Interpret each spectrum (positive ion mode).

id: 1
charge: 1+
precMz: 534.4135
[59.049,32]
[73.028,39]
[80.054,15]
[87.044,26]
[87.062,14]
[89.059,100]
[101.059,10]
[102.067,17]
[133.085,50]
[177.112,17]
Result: Best ion formula, uncertain: C32H56NO5+. (p = 0.52). Retention 27.0 min.
Peaks:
- 101.059 C5H9O2+
- 87.044 C4H7O2+
- 73.028 C3H5O2+
- 59.049 C3H7O+

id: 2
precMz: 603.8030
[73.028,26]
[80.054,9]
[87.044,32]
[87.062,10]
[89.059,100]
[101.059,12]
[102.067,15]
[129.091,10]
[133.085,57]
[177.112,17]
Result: By mass alone: 129.091 C7H13O2+, 101.059 C5H9O2+, 89.059 C4H9O2+, 87.044 C4H7O2+, 73.028 C3H5O2+. Possible markers: 89.059 (polyethylene glycol unit). Retention 27.1 min.

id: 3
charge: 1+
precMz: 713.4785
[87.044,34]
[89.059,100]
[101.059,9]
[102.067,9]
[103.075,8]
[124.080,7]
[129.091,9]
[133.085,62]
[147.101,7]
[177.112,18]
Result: Formula candidates: C37H70NaO11+ (76% of fragment height). By mass alone: 147.101 C7H15O3+, 129.091 C7H13O2+, 103.075 C5H11O2+, 101.059 C5H9O2+, 89.059 C4H9O2+, 87.044 C4H7O2+. Possible markers: 89.059 (polyethylene glycol unit). Retention 26.9 min.

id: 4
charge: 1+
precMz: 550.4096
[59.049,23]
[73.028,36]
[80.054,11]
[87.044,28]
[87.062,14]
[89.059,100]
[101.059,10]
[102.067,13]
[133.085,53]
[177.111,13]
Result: By mass alone: 101.059 C5H9O2+, 89.059 C4H9O2+, 87.044 C4H7O2+, 73.028 C3H5O2+, 59.049 C3H7O+. Possible markers: 89.059 (polyethylene glycol unit). Retention 27.1 min.

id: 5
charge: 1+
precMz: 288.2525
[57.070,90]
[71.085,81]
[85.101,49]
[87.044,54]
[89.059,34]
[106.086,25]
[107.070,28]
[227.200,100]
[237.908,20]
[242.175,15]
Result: C16H34NO3+; most likely C16H33NO3 as [M+H]+. No structure assigned. (p = 0.72). Retention 26.9 min.
Peaks:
- 227.200 C14H27O2+
- 107.070 C4H11O3+
- 106.086 C4H12NO2+
- 87.044 C4H7O2+
- 85.101 C6H13+
- 71.085 C5H11+
- 57.070 C4H9+

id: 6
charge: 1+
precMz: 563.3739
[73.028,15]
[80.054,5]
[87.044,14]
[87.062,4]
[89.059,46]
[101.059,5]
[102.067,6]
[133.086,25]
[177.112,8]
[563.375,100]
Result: Formula candidates: C27H56NaO10+ (77% of fragment height). By mass alone: 101.059 C5H9O2+, 89.059 C4H9O2+, 87.044 C4H7O2+, 73.028 C3H5O2+. Possible markers: 89.059 (polyethylene glycol unit). Retention 26.9 min.

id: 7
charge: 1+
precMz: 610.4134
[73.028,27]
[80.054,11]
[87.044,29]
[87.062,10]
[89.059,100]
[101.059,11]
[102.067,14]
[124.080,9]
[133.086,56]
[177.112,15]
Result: Formula candidates: C30H60NO11+ (77% of fragment height). Assuming C30H60NO11+: peaks explained: 177.112 C8H17O4+, 101.059 C5H9O2+, 89.059 C4H9O2+, 87.044 C4H7O2+, 73.028 C3H5O2+. Retention 26.8 min.

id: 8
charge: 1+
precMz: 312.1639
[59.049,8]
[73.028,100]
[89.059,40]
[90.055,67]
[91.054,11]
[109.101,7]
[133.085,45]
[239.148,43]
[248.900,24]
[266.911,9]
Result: Best ion formula, uncertain: C12H26NO8+. (p = 0.78). Retention 27.1 min.
Peaks:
- 239.148 C10H23O6+
- 109.101 C8H13+
- 91.054 C7H7+
- 89.059 C4H9O2+
- 73.028 C3H5O2+
- 59.049 C3H7O+

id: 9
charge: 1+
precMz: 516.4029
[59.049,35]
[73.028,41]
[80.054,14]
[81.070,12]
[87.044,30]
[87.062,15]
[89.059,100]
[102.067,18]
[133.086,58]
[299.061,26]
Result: Best ion formula, uncertain: C32H54NO4+. (p = 0.68). Retention 27.1 min.
Peaks:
- 87.044 C4H7O2+
- 81.070 C6H9+
- 73.028 C3H5O2+
- 59.049 C3H7O+

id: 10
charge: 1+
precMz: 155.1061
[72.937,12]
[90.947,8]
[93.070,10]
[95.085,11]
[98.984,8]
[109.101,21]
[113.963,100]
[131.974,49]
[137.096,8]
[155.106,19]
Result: C9H15O2+; most likely C9H14O2 as [M+H]+. No structure assigned. Some main peaks are unassigned, so the spectrum may be mixed. Retention 27.1 min.

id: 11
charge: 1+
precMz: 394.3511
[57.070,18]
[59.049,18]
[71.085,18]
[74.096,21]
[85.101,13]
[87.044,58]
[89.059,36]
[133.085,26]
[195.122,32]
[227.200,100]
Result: Best ion formula, uncertain: C21H48NO5+. (p = 0.84). Retention 27.0 min.
Peaks:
- 195.122 C8H19O5+
- 87.044 C4H7O2+
- 85.101 C6H13+
- 71.085 C5H11+
- 59.049 C3H7O+
- 57.070 C4H9+

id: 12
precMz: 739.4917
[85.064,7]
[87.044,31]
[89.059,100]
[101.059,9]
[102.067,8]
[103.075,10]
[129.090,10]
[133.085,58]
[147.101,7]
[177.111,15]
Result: By mass alone: 147.101 C7H15O3+, 129.090 C7H13O2+, 103.075 C5H11O2+, 101.059 C5H9O2+, 89.059 C4H9O2+, 87.044 C4H7O2+, 85.064 C5H9O+. Possible markers: 89.059 (polyethylene glycol unit). Retention 27.0 min.

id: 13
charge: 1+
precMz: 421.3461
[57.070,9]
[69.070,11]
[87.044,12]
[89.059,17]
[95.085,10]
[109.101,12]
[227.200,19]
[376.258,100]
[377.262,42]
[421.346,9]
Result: Best ion formula, uncertain: C30H45O+. This ion alone may not settle the call. Some main peaks are unassigned, so the spectrum may be mixed. Retention 27.1 min.

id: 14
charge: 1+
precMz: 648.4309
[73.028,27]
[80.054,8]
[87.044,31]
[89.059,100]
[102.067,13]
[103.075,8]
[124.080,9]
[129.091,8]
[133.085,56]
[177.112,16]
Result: Formula candidates: C33H62NO11+ (81% of fragment height). By mass alone: 129.091 C7H13O2+, 103.075 C5H11O2+, 89.059 C4H9O2+, 87.044 C4H7O2+, 73.028 C3H5O2+. Possible markers: 89.059 (polyethylene glycol unit). Retention 26.8 min.

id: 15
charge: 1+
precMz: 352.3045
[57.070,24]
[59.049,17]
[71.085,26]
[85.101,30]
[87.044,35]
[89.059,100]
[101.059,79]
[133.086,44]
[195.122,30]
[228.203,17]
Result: Tentatively 2-[2-[2-(2-decoxyethoxy)ethoxy]ethoxy]ethanol, CCCCCCCCCCOCCOCCOCCOCCO or a related isomer (C18H38O5, [M+NH4]+). Class: Organooxygen compounds. (p = 0.51). Retention 26.9 min.
Peaks:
- 195.122 C8H19O5+
- 101.059 C5H9O2+
- 87.044 C4H7O2+
- 85.101 C6H13+
- 71.085 C5H11+
- 59.049 C3H7O+
- 57.070 C4H9+

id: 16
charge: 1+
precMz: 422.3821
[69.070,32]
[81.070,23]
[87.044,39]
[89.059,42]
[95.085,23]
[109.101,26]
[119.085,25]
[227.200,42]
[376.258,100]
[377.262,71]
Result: Best ion formula, uncertain: C23H52NO5+. (p = 0.67). Retention 27.1 min.
Chance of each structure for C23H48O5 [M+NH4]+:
- 2-[2-[2-(2-pentadecoxyethoxy)ethoxy]ethoxy]ethanol, CCCCCCCCCCCCCCCOCCOCCOCCOCCO 11%
- other 89%
Peaks:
- 227.200 C14H27O2+
- 119.085 C9H11+
- 109.101 C8H13+
- 95.085 C7H11+
- 87.044 C4H7O2+
- 81.070 C6H9+
- 69.070 C5H9+

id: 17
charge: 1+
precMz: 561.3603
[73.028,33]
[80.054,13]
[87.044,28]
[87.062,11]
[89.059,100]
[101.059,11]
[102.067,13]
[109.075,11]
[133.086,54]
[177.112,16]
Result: Formula candidates: C29H53O10+ (71% of fragment height). By mass alone: 101.059 C5H9O2+, 89.059 C4H9O2+, 87.044 C4H7O2+, 73.028 C3H5O2+. Possible markers: 89.059 (polyethylene glycol unit). Retention 26.9 min.

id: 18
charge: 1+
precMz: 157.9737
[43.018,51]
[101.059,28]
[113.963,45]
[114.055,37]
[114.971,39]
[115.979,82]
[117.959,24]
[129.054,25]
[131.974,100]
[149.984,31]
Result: No annotation. Retention 26.8 min.

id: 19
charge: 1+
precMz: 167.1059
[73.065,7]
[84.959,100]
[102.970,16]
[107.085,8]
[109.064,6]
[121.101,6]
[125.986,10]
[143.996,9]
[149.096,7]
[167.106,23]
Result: Best ion formula, uncertain: C10H15O2+. Some main peaks are unassigned, so the spectrum may be mixed. Retention 27.0 min.

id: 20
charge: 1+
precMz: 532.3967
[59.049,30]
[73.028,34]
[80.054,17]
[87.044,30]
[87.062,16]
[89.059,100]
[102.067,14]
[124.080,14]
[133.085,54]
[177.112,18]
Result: By mass alone: 89.059 C4H9O2+, 87.044 C4H7O2+, 73.028 C3H5O2+, 59.049 C3H7O+. Possible markers: 89.059 (polyethylene glycol unit). Retention 27.1 min.

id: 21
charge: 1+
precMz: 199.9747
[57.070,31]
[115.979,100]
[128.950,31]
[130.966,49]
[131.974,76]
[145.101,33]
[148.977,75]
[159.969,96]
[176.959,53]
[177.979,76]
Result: Reads as inorganic or metal-containing ion. (p = 0.80). Retention 27.1 min.

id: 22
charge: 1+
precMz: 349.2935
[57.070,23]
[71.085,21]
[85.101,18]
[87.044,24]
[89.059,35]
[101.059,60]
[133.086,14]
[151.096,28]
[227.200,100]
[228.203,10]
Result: Best ion formula, uncertain: C19H41O5+. Class: Organooxygen compounds. (p = 0.84). Retention 26.9 min.
Peaks:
- 151.096 C6H15O4+
- 101.059 C5H9O2+
- 87.044 C4H7O2+
- 85.101 C6H13+
- 71.085 C5H11+
- 57.070 C4H9+

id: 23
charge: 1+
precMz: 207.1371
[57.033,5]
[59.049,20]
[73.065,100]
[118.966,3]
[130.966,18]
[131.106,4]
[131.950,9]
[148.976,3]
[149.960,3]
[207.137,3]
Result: Best ion formula, uncertain: C13H19O2+. (p = 0.84). Retention 27.0 min.
Peaks:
- 207.137 C13H19O2+ (precursor)
- 73.065 C4H9O+
- 59.049 C3H7O+
- 57.033 C3H5O+

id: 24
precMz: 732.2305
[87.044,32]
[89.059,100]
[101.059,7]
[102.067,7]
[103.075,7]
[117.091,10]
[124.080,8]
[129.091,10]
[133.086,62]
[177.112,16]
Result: Formula candidates: C31H42NO19+ (82% of fragment height). By mass alone: 129.091 C7H13O2+, 117.091 C6H13O2+, 103.075 C5H11O2+, 101.059 C5H9O2+, 89.059 C4H9O2+, 87.044 C4H7O2+. Possible markers: 89.059 (polyethylene glycol unit). Retention 27.1 min.

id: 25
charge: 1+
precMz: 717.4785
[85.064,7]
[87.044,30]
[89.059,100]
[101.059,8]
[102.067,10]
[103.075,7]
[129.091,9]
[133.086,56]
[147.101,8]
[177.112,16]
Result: By mass alone: 147.101 C7H15O3+, 129.091 C7H13O2+, 103.075 C5H11O2+, 101.059 C5H9O2+, 89.059 C4H9O2+, 87.044 C4H7O2+, 85.064 C5H9O+. Possible markers: 89.059 (polyethylene glycol unit). Retention 27.1 min.

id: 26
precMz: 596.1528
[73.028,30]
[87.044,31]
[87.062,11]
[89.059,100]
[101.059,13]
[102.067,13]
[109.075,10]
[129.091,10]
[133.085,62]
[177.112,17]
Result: Formula candidates: C33H26NO10+ (77% of fragment height). By mass alone: 129.091 C7H13O2+, 101.059 C5H9O2+, 89.059 C4H9O2+, 87.044 C4H7O2+, 73.028 C3H5O2+. Possible markers: 89.059 (polyethylene glycol unit). Retention 26.9 min.

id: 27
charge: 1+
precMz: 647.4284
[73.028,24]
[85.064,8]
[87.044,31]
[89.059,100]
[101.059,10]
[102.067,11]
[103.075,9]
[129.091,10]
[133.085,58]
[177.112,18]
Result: By mass alone: 129.091 C7H13O2+, 103.075 C5H11O2+, 101.059 C5H9O2+, 89.059 C4H9O2+, 87.044 C4H7O2+, 85.064 C5H9O+, 73.028 C3H5O2+. Possible markers: 89.059 (polyethylene glycol unit). Retention 27.0 min.

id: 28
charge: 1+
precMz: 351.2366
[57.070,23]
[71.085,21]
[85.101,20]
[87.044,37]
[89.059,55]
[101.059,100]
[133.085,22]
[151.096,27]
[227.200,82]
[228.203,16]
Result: C17H35O7+; most likely C17H34O7 as [M+H]+. No structure assigned. (p = 0.88). Retention 27.1 min.
Peaks:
- 227.200 C14H27O2+
- 151.096 C6H15O4+
- 101.059 C5H9O2+
- 89.059 C4H9O2+
- 87.044 C4H7O2+
- 85.101 C6H13+
- 71.085 C5H11+
- 57.070 C4H9+

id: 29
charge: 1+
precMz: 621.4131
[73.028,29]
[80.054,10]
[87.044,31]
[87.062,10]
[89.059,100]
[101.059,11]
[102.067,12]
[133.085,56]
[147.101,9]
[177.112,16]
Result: By mass alone: 147.101 C7H15O3+, 101.059 C5H9O2+, 89.059 C4H9O2+, 87.044 C4H7O2+, 73.028 C3H5O2+. Possible markers: 89.059 (polyethylene glycol unit). Retention 26.9 min.

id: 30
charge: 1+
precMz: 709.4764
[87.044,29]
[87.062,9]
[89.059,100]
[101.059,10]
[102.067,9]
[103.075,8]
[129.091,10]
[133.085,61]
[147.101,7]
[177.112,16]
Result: By mass alone: 147.101 C7H15O3+, 129.091 C7H13O2+, 103.075 C5H11O2+, 101.059 C5H9O2+, 89.059 C4H9O2+, 87.044 C4H7O2+. Possible markers: 89.059 (polyethylene glycol unit). Retention 27.0 min.

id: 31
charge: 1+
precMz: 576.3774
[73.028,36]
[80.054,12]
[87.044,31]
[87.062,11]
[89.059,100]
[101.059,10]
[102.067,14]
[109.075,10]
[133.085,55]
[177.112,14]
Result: By mass alone: 101.059 C5H9O2+, 89.059 C4H9O2+, 87.044 C4H7O2+, 73.028 C3H5O2+. Possible markers: 89.059 (polyethylene glycol unit). Retention 27.0 min.

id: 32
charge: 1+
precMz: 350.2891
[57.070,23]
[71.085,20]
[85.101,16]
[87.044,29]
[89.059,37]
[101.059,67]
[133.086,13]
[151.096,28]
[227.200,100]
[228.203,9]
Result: C18H40NO5+; most likely C18H36O5 as [M+NH4]+. No structure assigned. (p = 0.91). Retention 27.0 min.
Chance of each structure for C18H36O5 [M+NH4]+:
- 2-[2-(2-hydroxyethoxy)ethoxy]ethyl dodecanoate, CCCCCCCCCCCC(=O)OCCOCCOCCO 23%
- other 77%
Peaks:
- 151.096 C6H15O4+
- 101.059 C5H9O2+
- 87.044 C4H7O2+
- 85.101 C6H13+
- 71.085 C5H11+
- 57.070 C4H9+

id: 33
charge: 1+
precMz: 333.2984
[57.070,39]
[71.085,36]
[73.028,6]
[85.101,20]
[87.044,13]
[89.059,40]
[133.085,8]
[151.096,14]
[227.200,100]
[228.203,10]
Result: Ion formula C19H41O4+; adduct and structure open. Class: Organooxygen compounds. (p = 0.98). Retention 27.0 min.
Peaks:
- 151.096 C6H15O4+
- 87.044 C4H7O2+
- 85.101 C6H13+
- 73.028 C3H5O2+
- 71.085 C5H11+
- 57.070 C4H9+

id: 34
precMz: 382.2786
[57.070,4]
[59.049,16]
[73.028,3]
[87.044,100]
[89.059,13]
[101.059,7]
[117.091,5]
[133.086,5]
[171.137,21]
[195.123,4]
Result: C18H40NO7+; most likely C18H36O7 as [M+NH4]+. No structure assigned. (p = 0.89). Retention 26.8 min.
Peaks:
- 171.137 C10H19O2+
- 117.091 C6H13O2+
- 101.059 C5H9O2+
- 89.059 C4H9O2+
- 87.044 C4H7O2+
- 59.049 C3H7O+
- 57.070 C4H9+

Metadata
Organism or sample type: Archangium primigenium
MS platform: Orbitrap Fusion
Method: Orbitrap Fusion
Dataset: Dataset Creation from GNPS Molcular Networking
Keywords: Archangium
